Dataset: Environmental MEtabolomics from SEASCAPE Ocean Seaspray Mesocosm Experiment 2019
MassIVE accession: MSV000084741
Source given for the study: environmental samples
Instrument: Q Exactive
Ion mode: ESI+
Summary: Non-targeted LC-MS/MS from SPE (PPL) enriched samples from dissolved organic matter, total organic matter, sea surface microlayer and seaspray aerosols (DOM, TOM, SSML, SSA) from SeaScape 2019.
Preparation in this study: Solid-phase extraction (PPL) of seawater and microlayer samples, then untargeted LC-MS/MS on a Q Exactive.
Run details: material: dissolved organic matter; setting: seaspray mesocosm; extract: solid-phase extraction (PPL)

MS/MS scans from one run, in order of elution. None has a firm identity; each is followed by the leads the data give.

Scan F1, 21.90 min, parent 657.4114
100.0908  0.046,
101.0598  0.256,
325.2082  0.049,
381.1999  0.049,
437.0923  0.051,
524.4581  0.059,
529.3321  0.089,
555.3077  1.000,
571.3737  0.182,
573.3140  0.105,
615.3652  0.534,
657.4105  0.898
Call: Mass differences fit C3H6 to 615.3652. By mass alone: 101.0598 C5H9O2+. Formula: undetermined. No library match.

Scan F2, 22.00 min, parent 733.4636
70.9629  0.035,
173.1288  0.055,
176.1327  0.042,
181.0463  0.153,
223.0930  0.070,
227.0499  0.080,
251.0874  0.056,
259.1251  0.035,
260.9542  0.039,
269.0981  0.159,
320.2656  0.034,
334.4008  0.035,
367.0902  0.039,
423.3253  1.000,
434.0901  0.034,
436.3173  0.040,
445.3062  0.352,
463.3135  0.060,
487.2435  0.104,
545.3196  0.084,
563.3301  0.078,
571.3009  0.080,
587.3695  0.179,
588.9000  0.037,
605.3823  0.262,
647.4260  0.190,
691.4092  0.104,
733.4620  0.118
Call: C43H66NaO8+; most likely C43H66O8 as [M+Na]+. No structure assigned. (p = 0.78).
Assigned peaks: 181.0463 C7H10NaO4+; 223.0930 C10H16NaO4+; 251.0874 C11H16NaO5+; 269.0981 C11H18NaO6+; 423.3253 C29H43O2+; 445.3062 C29H42NaO2+; 487.2435 C29H36NaO5+; 587.3695 C36H52NaO5+ (loss of C7H14O3); 605.3823 C38H53O6+ (loss of C5H13NaO2); 647.4260 C39H60NaO6+ (loss of C4H6O2); 733.4620 C43H66NaO8+ (precursor)

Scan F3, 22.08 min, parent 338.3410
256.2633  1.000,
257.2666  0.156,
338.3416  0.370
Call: [M+H]+ of C22H43NO; probably N-cyclohexylhexadecanamide, CCCCCCCCCCCCCCCC(=O)NC1CCCCC1 or a near isomer. Class: Fatty Acyls. (p = 0.75).
Assigned peaks: 256.2633 C16H34NO+ (loss of C6H10); 338.3416 C22H44NO+ (precursor)
Structure candidates for C22H43NO [M+H]+, most likely first: N-cyclohexylhexadecanamide, CCCCCCCCCCCCCCCC(=O)NC1CCCCC1: 0.75; none of these: 0.25

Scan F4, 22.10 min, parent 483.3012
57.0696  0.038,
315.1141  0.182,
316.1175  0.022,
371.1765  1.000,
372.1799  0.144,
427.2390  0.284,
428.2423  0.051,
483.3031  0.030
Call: C30H44O3P+; most likely C30H43O3P as [M+H]+. No structure assigned. (p = 0.82).
Assigned peaks: 315.1141 C18H20O3P+ (loss of C12H24); 371.1765 C22H28O3P+ (loss of C8H16); 427.2390 C26H36O3P+ (loss of C4H8); 483.3031 C30H44O3P+ (precursor)
Structure candidates for C30H43O3P [M+H]+, most likely first: CC(C)(C)c1cc2c(c(C(C)(C)C)c1)OP(C=O)Oc1c(cc(C(C)(C)C)cc1C(C)(C)C)C2: 0.21; none of these: 0.79

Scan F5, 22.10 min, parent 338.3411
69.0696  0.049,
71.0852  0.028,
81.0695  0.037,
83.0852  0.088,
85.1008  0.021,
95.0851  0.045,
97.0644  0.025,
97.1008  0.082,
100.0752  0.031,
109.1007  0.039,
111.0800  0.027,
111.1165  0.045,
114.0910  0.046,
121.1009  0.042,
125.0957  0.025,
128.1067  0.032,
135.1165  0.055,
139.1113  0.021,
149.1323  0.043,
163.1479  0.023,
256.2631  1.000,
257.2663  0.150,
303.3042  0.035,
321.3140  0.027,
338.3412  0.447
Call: C22H44NO+; most likely C22H43NO as [M+H]+. No structure assigned. (p = 0.70).
Assigned peaks: 69.0696 C5H9+; 83.0852 C6H11+; 95.0851 C7H11+; 97.1008 C7H13+; 111.1165 C8H15+; 114.0910 C6H12NO+; 121.1009 C9H13+; 135.1165 C10H15+; 149.1323 C11H17+ (loss of C11H27NO); 256.2631 C16H34NO+ (loss of C6H10); 338.3412 C22H44NO+ (precursor)
Structure candidates for C22H43NO [M+H]+, most likely first: N-cyclohexylhexadecanamide, CCCCCCCCCCCCCCCC(=O)NC1CCCCC1: 0.11; none of these: 0.89

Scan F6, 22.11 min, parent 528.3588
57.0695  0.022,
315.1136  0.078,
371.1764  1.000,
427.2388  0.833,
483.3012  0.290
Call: Mass differences fit C2H7N to 483.3012. Tentative formulas, best first: C32H51NO3P+, score 0.21. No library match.

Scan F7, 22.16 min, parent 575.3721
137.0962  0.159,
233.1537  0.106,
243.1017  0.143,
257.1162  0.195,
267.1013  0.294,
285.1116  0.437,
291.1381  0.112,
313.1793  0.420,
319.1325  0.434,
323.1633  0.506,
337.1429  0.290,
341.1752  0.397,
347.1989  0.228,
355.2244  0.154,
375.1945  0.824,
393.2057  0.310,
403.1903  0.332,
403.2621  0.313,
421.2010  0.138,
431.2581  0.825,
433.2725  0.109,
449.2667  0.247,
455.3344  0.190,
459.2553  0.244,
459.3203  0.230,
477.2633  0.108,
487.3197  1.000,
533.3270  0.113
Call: Tentative formulas, best first: C37H51O5+, score 0.76. Assuming C37H51O5+: assigned ions: 487.3197 C33H43O3+, 477.2633 C30H37O5+, 449.2667 C29H37O4+, 433.2725 C29H37O3+, 431.2581 C29H35O3+, 421.2010 C26H29O5+, 403.2621 C28H35O2+, 403.1903 C26H27O4+, 393.2057 C25H29O4+, 375.1945 C25H27O3+, 347.1989 C24H27O2+, 337.1429 C21H21O4+, 323.1633 C21H23O3+, 319.1325 C21H19O3+, 313.1793 C20H25O3+, 291.1381 C20H19O2+, 285.1116 C17H17O4+, 267.1013 C17H15O3+, 257.1162 C16H17O3+, 243.1017 C15H15O3+, 233.1537 C15H21O2+, 137.0962 C9H13O+. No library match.

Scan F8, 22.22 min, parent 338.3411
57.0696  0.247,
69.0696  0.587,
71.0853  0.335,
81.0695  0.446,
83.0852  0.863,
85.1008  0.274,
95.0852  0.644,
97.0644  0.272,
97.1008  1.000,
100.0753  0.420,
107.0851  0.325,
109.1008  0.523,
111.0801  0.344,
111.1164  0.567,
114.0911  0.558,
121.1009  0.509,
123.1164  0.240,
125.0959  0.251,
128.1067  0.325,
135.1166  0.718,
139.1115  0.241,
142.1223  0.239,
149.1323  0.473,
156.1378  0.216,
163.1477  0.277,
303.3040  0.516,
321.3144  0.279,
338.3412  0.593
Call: C22H44NO+; most likely C22H43NO as [M+H]+. No structure assigned. Class: Fatty Acyls. (p = 0.96).
Assigned peaks: 57.0696 C4H9+; 69.0696 C5H9+; 71.0853 C5H11+; 81.0695 C6H9+; 83.0852 C6H11+; 85.1008 C6H13+; 95.0852 C7H11+; 97.0644 C6H9O+; 97.1008 C7H13+; 100.0753 C5H10NO+; 107.0851 C8H11+; 109.1008 C8H13+; 111.0801 C7H11O+; 111.1164 C8H15+; 114.0911 C6H12NO+; 121.1009 C9H13+; 123.1164 C9H15+; 125.0959 C8H13O+; 128.1067 C7H14NO+; 135.1166 C10H15+; 139.1115 C9H15O+ (loss of C13H29N); 142.1223 C8H16NO+ (loss of C14H28); 149.1323 C11H17+ (loss of C11H27NO); 156.1378 C9H18NO+ (loss of C13H26); 163.1477 C12H19+ (loss of C10H25NO); 303.3040 C22H39+ (loss of H2O + NH3); 321.3144 C22H41O+ (loss of NH3); 338.3412 C22H44NO+ (precursor)

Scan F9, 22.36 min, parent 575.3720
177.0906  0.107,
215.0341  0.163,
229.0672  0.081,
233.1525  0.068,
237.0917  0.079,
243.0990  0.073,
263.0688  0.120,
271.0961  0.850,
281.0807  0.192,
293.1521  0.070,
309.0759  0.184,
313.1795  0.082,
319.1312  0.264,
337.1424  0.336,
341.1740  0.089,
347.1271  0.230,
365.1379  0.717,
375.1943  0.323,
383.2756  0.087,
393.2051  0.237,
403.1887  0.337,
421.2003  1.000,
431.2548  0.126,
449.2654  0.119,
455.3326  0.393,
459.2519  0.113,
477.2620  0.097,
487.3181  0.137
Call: Tentative formulas, best first: C37H51O5+, score 0.68. Assuming C37H51O5+: main product ions: 487.3181 C33H43O3+, 477.2620 C30H37O5+, 459.2519 C30H35O4+, 421.2003 C26H29O5+, 403.1887 C26H27O4+, 393.2051 C25H29O4+, 375.1943 C25H27O3+, 365.1379 C22H21O5+, 347.1271 C22H19O4+, 341.1740 C21H25O4+, 337.1424 C21H21O4+, 319.1312 C21H19O3+, 313.1795 C20H25O3+, 309.0759 C18H13O5+, 293.1521 C20H21O2+, 281.0807 C17H13O4+, 271.0961 C16H15O4+, 263.0688 C17H11O3+, 233.1525 C15H21O2+, 215.0341 C12H7O4+, 177.0906 C11H13O2+. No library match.

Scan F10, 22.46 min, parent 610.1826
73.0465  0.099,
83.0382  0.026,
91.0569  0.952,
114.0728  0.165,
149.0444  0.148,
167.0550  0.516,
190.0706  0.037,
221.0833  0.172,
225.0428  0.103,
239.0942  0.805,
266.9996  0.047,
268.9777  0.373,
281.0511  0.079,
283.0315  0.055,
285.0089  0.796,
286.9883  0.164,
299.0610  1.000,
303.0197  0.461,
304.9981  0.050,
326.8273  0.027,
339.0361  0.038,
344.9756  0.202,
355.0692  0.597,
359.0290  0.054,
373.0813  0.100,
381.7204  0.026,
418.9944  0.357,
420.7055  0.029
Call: Likely siloxane background ion. (p = 0.95)

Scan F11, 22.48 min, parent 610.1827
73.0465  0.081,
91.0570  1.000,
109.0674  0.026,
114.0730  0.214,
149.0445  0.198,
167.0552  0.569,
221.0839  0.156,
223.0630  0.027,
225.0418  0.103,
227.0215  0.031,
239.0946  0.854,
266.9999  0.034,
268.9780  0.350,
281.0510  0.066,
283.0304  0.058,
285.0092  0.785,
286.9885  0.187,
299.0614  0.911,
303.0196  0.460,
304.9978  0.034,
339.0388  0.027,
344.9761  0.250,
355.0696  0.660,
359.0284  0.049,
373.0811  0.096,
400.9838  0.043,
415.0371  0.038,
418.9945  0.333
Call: Likely siloxane background ion. (p = 0.95)

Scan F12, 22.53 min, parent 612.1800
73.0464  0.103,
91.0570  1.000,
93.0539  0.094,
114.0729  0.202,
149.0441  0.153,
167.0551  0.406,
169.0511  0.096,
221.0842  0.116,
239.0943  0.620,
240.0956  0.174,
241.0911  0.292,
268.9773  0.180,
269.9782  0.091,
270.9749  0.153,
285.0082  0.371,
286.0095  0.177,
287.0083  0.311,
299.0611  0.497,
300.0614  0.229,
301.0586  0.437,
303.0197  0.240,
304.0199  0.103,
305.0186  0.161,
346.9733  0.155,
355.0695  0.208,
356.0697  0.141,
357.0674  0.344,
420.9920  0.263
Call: Likely siloxane background ion. This scan alone may not settle the call. (p = 0.86)

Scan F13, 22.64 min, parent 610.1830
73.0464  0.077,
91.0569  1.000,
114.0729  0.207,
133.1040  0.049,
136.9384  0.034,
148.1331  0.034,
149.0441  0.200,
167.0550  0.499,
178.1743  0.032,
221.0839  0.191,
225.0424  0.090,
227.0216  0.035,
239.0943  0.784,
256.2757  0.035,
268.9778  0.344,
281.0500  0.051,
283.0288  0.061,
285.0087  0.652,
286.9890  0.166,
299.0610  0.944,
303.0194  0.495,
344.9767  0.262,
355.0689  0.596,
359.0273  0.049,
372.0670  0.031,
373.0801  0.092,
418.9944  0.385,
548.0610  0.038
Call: Likely siloxane background ion. (p = 0.95)

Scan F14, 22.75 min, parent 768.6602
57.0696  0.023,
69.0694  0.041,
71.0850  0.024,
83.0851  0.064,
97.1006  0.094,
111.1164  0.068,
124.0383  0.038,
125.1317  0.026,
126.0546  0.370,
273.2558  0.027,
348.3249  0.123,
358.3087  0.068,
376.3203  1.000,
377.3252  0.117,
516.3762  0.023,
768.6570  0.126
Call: Tentative composition C48H86N3O4+. (p = 0.57).
Assigned peaks: 69.0694 C5H9+; 83.0851 C6H11+; 97.1006 C7H13+; 111.1164 C8H15+; 126.0546 C6H8NO2+; 348.3249 C23H42NO+; 358.3087 C24H40NO+; 376.3203 C24H42NO2+; 768.6570 C48H86N3O4+ (precursor)

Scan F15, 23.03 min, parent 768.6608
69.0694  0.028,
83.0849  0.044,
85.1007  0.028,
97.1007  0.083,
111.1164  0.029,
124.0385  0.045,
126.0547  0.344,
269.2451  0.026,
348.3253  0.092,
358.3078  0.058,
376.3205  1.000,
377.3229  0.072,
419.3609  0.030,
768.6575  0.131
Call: Tentative composition C48H86N3O4+. (p = 0.57).
Assigned peaks: 83.0849 C6H11+; 97.1007 C7H13+; 124.0385 C6H6NO2+; 126.0547 C6H8NO2+; 348.3253 C23H42NO+; 376.3205 C24H42NO2+; 768.6575 C48H86N3O4+ (precursor)

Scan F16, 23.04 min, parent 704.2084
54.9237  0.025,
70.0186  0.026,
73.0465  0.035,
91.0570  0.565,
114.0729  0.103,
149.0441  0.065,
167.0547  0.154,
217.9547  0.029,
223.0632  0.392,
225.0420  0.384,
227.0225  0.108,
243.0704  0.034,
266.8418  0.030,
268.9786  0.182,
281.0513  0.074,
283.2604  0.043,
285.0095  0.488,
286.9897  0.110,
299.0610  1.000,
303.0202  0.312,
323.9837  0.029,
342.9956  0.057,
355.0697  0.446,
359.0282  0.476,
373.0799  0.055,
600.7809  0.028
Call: Likely siloxane background ion. (p = 0.95)

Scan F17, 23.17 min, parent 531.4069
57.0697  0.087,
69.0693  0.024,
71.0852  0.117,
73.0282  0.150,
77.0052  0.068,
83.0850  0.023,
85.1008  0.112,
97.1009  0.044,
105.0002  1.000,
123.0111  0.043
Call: [M+H]+ of C30H58O5S; probably CCCCCCCCCCCCOC(=O)CCSCCC(=O)OCCCCCCC(O)CCCCC or a near isomer. Class: Carboxylic acids and derivatives. (p = 0.87).
Assigned peaks: 57.0697 C4H9+; 71.0852 C5H11+; 73.0282 C3H5O2+; 77.0052 C2H5OS+; 85.1008 C6H13+; 97.1009 C7H13+; 105.0002 C3H5O2S+; 123.0111 C3H7O3S+
Structure candidates for C30H58O5S [M+H]+, most likely first: Didodecyl 3,3'-sulphinylbispropionate, CCCCCCCCCCCCOC(=O)CC[S+]([O-])CCC(=O)OCCCCCCCCCCCC: 0.30; CCCCCCCCCCCCOC(=O)CCSCCC(=O)OCCCCCCC(O)CCCCC: 0.05; CCCCCCCCCCCCOC(=O)CCSCC(O)C(=O)OCCCCCCCCCCCC: 0.04; CC(C)CCCCCCCCCOC(=O)CC[S+]([O-])CCC(=O)OCCCCCCCCCC(C)C (in silico): 0.03; CCCCCCCCCCCCOC(=O)CCSCCC(=O)OCCCCCCCCCCCCO (in silico): 0.03; none of these: 0.55

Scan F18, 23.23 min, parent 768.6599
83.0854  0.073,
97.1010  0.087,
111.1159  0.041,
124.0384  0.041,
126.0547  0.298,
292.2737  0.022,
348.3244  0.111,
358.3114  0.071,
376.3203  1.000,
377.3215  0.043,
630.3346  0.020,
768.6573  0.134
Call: Tentative composition C48H86N3O4+. (p = 0.57).
Assigned peaks: 83.0854 C6H11+; 97.1010 C7H13+; 111.1159 C8H15+; 124.0384 C6H6NO2+; 126.0547 C6H8NO2+; 348.3244 C23H42NO+; 376.3203 C24H42NO2+; 768.6573 C48H86N3O4+ (precursor)

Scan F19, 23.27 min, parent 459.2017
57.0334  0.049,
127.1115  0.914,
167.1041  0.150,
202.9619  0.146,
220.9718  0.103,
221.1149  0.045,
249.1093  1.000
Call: C20H36NaO8S+; most likely C20H36O8S as [M+Na]+. No structure assigned. (p = 0.76).
Assigned peaks: 57.0334 C3H5O+; 127.1115 C8H15O+; 167.1041 C8H16NaO2+; 202.9619 C4H4NaO6S+; 220.9718 C4H6NaO7S+; 221.1149 C11H18NaO3+; 249.1093 C12H18NaO4+
